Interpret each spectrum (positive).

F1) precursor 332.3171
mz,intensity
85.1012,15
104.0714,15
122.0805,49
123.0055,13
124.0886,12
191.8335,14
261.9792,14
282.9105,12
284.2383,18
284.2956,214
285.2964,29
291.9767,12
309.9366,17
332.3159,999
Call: Best ion formula, uncertain: C19H42NO3+. This scan alone may not settle the call. Estimated probability 0.78. Retention time: 244 s.
Peaks:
332.3159 precursor
284.2956 C18H38NO+ (CH4O2 lost)
122.0805 C4H12NO3+
85.1012 C6H13+

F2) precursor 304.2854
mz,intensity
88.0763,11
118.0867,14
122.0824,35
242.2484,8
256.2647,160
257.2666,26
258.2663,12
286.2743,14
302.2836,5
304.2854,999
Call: Best ion formula, uncertain: C17H38NO3+. This scan alone may not settle the call. Retention time: 203 s.

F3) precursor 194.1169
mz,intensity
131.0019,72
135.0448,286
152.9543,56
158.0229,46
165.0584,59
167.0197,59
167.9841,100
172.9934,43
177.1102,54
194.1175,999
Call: Best ion formula, uncertain: C11H16NO2+. Retention time: 309 s.

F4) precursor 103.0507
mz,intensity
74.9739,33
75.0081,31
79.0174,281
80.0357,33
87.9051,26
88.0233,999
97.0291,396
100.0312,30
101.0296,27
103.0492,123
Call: Best ion formula, uncertain: C3H7N2O2+. Much of the strong signal is not assigned to this ion. Retention time: 342 s.

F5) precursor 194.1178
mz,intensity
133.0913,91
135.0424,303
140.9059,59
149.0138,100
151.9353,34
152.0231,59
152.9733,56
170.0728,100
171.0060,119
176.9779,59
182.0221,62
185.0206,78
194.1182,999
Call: Best ion formula, uncertain: C11H16NO2+. Retention time: 247 s.

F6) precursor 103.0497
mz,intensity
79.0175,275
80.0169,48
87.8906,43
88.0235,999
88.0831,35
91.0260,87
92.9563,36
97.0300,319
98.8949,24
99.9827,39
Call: Best ion formula, uncertain: C3H7N2O2+. This scan alone may not settle the call. Much of the strong signal is not assigned to this ion. Retention time: 365 s.

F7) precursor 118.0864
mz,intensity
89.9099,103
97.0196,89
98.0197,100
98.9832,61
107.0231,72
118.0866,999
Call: Best ion formula, uncertain: C5H12NO2+. Retention time: 236 s.

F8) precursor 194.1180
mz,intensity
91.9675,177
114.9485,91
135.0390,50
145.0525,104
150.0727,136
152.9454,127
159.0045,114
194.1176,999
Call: Best ion formula, uncertain: C11H16NO2+. This scan alone may not settle the call. Retention time: 443 s.

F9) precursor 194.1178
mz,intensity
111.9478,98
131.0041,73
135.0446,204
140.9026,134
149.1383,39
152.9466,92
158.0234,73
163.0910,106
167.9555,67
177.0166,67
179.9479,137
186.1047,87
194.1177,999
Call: Best ion formula, uncertain: C11H16NO2+. This scan alone may not settle the call. Retention time: 344 s.

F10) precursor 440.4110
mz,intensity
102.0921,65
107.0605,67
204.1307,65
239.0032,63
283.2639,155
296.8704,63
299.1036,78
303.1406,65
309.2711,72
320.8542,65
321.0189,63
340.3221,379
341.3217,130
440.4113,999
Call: Best ion formula, uncertain: C27H54NO3+. This scan alone may not settle the call. Retention time: 328 s.

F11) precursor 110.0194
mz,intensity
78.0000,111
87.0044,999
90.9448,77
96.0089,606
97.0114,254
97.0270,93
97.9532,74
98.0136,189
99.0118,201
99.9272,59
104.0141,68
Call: Likely magnesium adduct ion: MgC2H7O2Na+. Estimated probability 0.81. Retention time: 381 s.

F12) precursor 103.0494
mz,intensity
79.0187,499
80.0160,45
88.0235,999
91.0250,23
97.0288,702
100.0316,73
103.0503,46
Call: Best ion formula, uncertain: C3H7N2O2+. This scan alone may not settle the call. Much of the strong signal is not assigned to this ion. Retention time: 285 s.

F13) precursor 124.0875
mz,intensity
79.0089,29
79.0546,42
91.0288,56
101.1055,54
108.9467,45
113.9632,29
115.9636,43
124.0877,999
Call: Best ion formula, uncertain: C6H10N3+. This scan alone may not settle the call. Retention time: 424 s.

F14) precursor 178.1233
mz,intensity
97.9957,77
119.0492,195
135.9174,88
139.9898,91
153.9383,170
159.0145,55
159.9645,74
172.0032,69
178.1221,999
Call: Best ion formula, uncertain: C11H16NO+. This scan alone may not settle the call. Retention time: 408 s.

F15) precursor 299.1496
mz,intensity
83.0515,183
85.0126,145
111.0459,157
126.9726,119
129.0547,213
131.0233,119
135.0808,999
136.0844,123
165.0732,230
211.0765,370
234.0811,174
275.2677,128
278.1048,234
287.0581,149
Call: Unknown. Retention time: 217 s.

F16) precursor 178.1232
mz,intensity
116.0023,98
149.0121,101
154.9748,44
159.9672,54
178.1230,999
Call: Composition C11H16NO+; not identified further. This scan alone may not settle the call. Retention time: 277 s.

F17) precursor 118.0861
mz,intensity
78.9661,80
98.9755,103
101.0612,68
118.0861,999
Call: Composition C5H12NO2+; not identified further. Retention time: 403 s.

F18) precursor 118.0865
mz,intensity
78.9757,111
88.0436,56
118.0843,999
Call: Best ion formula, uncertain: C5H12NO2+. This scan alone may not settle the call. Retention time: 334 s.

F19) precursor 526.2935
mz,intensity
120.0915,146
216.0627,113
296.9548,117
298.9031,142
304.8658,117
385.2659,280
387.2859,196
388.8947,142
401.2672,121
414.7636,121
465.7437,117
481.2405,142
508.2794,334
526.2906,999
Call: Best ion formula, uncertain: C27H45NO7P+. This scan alone may not settle the call. Retention time: 250 s.

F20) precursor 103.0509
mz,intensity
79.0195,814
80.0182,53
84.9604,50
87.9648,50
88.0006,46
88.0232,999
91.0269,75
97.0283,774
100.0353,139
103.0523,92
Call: Best ion formula, uncertain: C3H7N2O2+. This scan alone may not settle the call. Much of the strong signal is not assigned to this ion. Retention time: 260 s.

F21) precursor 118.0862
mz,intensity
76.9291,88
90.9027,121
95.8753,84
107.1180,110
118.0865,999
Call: Composition C5H12NO2+; not identified further. Retention time: 435 s.

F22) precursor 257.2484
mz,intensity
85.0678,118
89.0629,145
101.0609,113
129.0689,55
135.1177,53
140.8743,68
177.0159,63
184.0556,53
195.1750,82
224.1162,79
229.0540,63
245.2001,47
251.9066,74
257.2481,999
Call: Composition C16H33O2+; not identified further. This scan alone may not settle the call. Retention time: 464 s.

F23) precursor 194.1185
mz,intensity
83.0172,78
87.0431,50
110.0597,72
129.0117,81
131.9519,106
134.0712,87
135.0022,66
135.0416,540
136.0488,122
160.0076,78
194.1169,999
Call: Best ion formula, uncertain: C11H16NO2+. This scan alone may not settle the call. Retention time: 410 s.

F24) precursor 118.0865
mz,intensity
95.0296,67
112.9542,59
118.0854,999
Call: Best ion formula, uncertain: C5H12NO2+. This scan alone may not settle the call. Retention time: 301 s.

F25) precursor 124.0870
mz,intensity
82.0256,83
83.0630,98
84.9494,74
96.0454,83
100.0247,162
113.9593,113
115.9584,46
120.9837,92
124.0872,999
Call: Best ion formula, uncertain: C6H10N3+. This scan alone may not settle the call. Retention time: 359 s.

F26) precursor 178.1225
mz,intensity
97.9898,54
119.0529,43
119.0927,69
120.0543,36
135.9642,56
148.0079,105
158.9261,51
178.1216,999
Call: Composition C11H16NO+; not identified further. This scan alone may not settle the call. Retention time: 378 s.

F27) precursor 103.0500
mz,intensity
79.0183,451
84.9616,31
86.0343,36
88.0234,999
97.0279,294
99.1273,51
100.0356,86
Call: Best ion formula, uncertain: C3H7N2O2+. This scan alone may not settle the call. Much of the strong signal is not assigned to this ion. Retention time: 425 s.

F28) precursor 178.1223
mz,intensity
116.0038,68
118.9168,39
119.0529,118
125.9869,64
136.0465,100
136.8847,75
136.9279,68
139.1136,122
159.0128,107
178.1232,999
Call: Best ion formula, uncertain: C11H16NO+. Retention time: 213 s.

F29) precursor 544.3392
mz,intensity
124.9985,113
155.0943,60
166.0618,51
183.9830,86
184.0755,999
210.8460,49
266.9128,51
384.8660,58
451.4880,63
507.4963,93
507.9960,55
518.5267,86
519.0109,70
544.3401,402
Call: Ion C28H51NO7P+, likely [M+H]+ of C28H50NO7P; structure open. Estimated probability 0.89. Retention time: 247 s.
Peaks:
544.3401 precursor
184.0755 C12H10NO+
166.0618 C5H13NO3P+
124.9985 C2H6O4P+

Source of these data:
Species: Mus musculus
Acquired on: Bruker impact HD (Q-TOF)
Run details: time: embryonic day 15.5
Title: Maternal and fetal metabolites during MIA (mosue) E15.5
